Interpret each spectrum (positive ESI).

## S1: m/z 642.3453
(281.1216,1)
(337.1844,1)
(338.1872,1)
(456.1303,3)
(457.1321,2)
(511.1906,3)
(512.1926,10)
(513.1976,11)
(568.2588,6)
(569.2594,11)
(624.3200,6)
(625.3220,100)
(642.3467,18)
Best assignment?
Candidate ion formulas, none certain: C32H52NO12+ (score 0.24, explains 80%); C40H50FNO3P+ (score 0.11, explains 91%); C41H50ClFNO2+ (score 0.11, explains 91%). Losses from the precursor: NH3 to 625.3220. Eluted at 4.7 min.

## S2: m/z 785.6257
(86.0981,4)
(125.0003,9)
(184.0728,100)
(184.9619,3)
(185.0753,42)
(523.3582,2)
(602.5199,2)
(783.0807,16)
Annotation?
Tentative composition C45H87NO7P+. Eluted at 6.4 min.

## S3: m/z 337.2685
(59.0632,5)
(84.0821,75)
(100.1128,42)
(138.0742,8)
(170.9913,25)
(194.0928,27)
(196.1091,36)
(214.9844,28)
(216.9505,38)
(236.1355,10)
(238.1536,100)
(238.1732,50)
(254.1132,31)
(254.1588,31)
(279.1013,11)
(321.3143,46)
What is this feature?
Fragments with one fitting formula: 100.1128 C6H14N+, 84.0821 C5H10N+. Eluted at 4.5 min.

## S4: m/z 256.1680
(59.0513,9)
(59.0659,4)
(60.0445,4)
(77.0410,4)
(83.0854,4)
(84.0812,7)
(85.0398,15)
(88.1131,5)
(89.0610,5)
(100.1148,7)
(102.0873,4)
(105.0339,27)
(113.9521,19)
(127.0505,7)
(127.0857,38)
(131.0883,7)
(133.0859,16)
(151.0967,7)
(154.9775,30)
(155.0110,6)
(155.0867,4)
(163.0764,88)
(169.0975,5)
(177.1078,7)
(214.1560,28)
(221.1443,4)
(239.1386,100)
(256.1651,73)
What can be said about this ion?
Fragments with one fitting formula: 89.0610 C4H9O2+, 84.0812 C5H10N+. Eluted at 5.0 min.

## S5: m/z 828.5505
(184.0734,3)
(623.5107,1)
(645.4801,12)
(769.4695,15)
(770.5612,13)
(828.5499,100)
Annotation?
The ion is C46H80NNaO8P+. Eluted at 6.0 min.

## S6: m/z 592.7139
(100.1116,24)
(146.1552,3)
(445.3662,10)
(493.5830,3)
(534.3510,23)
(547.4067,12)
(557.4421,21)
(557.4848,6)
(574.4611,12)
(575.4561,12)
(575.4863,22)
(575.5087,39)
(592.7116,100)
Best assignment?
Fragments with one fitting formula: 146.1552 C8H20NO+, 100.1116 C6H14N+. Eluted at 5.4 min.

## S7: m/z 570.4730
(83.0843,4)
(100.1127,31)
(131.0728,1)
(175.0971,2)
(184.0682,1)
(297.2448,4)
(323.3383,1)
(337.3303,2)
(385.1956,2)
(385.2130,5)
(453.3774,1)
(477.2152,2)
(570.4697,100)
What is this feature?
Candidate ion formulas, none certain: C33H64NO6+ (score 0.44, explains 47%). Fragments with one fitting formula: 100.1127 C6H14N+. Eluted at 5.1 min.

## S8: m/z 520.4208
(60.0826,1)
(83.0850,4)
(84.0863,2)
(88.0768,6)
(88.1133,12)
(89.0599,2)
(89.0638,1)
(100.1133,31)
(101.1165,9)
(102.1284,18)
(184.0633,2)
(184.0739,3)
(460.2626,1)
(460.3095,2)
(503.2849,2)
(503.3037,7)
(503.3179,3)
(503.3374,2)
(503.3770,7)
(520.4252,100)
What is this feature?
Candidate ion formulas, none certain: C28H58NO7+ (score 0.48, explains 51%). Fragments with one fitting formula: 102.1284 C6H16N+, 100.1133 C6H14N+, 89.0599 C4H9O2+, 88.1133 C5H14N+, 88.0768 C4H10NO+, 83.0850 C6H11+. Eluted at 4.9 min.

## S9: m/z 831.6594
(184.0742,14) "C5H15NO4P+"
(648.4987,5) "C35H71NO7P+"
(732.5517,100) "C40H79NO8P+ (loss of C6H13N)"
(771.5023,3)
(772.4887,7)
Best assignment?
Likely formula C46H88NO8P ([M+NH4]+, ion C46H92N2O8P+). Confidence 0.81. Eluted at 6.1 min.

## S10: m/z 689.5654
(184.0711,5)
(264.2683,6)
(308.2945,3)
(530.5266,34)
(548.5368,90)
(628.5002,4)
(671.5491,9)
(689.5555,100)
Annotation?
Likely inorganic or metal-containing ion. Confidence 0.80. Eluted at 6.6 min.

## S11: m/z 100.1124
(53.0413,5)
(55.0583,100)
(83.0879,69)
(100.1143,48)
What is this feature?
Tentative composition C6H14N+. A better scan would help confirm this. Eluted at 5.3 min.

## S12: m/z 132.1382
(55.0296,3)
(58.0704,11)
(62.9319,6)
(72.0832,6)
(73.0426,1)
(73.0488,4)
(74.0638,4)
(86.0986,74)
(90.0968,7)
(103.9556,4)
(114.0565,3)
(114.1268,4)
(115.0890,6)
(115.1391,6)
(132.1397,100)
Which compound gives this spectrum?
The ion is C7H18NO+. A better scan would help confirm this. Eluted at 4.0 min.

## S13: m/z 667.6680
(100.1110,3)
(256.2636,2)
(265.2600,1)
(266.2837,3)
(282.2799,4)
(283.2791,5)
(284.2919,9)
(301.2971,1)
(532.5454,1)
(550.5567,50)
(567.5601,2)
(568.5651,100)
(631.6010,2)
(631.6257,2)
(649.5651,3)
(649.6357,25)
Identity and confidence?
Candidate ion formulas, none certain: C42H87N2O3+ (score 0.71, explains 71%). The first would be C42H86N2O3 as [M+H]+. Under C42H87N2O3+: fragments: 568.5651 C36H74NO3+, 550.5567 C36H72NO2+. Eluted at 7.6 min.

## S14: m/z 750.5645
(128.1172,1)
(129.1019,14)
(129.1391,6)
(130.0594,1)
(130.0879,3)
(130.1056,3)
(130.1376,2)
(130.1594,49) "C8H20N+"
(184.0732,24) "C5H15NO4P+"
(185.0796,2)
(335.1859,1)
(453.1173,1)
(565.2398,1)
(565.2599,1)
(566.2587,1)
(621.3146,17)
(622.3065,5)
(623.2992,2)
(623.3183,3)
(623.3345,1)
(627.3171,1)
(643.2703,2)
(644.2948,1)
(644.3157,2)
(750.5623,100) "C40H81NO9P+ (precursor)"
Identity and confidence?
Probably PS O-34:0, C40H80NO9P, as [M+H]+. Confidence 0.71. Eluted at 4.7 min.

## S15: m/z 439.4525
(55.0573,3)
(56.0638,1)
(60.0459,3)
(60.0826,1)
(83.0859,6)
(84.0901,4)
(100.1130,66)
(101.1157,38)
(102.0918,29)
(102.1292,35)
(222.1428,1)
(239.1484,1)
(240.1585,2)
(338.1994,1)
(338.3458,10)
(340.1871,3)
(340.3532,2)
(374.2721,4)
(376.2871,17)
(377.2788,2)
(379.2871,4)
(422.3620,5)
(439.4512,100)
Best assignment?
Fragments with one fitting formula: 100.1130 C6H14N+, 83.0859 C6H11+. Eluted at 4.5 min.

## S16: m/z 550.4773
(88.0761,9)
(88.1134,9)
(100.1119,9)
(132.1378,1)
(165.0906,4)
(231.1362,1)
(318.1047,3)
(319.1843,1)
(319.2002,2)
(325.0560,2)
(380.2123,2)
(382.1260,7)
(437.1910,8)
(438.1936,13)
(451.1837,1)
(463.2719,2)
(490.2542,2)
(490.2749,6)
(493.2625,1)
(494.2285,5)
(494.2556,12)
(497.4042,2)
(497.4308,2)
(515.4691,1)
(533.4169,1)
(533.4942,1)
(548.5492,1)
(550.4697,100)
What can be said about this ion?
Fragments with one fitting formula: 132.1378 C7H18NO+, 100.1119 C6H14N+, 88.1134 C5H14N+, 88.0761 C4H10NO+. Eluted at 5.0 min.

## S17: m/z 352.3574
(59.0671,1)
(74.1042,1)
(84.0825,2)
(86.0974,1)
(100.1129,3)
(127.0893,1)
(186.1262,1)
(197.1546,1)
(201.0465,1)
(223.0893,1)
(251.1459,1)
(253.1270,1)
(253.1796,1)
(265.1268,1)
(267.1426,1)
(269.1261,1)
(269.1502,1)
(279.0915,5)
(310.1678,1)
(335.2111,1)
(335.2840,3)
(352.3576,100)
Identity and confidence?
Fragments with one fitting formula: 100.1129 C6H14N+, 86.0974 C5H12N+. Eluted at 5.4 min.

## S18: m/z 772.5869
(184.0728,71) "C5H15NO4P+"
(631.5642,100) "C41H75O4+"
What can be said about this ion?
Tentative composition C43H83NO8P+. Class: Glycerophospholipids. A better scan would help confirm this. Confidence 0.89. Eluted at 7.5 min.

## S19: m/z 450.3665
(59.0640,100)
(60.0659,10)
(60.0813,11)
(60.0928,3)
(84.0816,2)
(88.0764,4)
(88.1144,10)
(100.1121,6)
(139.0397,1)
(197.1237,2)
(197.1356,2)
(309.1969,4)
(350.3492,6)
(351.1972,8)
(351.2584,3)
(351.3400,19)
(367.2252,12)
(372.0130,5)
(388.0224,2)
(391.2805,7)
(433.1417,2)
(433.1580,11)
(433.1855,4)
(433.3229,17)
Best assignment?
Fragments with one fitting formula: 100.1121 C6H14N+, 60.0813 C3H10N+. Eluted at 4.1 min.

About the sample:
Organism: Homo sapiens
Material: plasma
Clinical group: scleroderma with PAH
Treatment: rest
Method: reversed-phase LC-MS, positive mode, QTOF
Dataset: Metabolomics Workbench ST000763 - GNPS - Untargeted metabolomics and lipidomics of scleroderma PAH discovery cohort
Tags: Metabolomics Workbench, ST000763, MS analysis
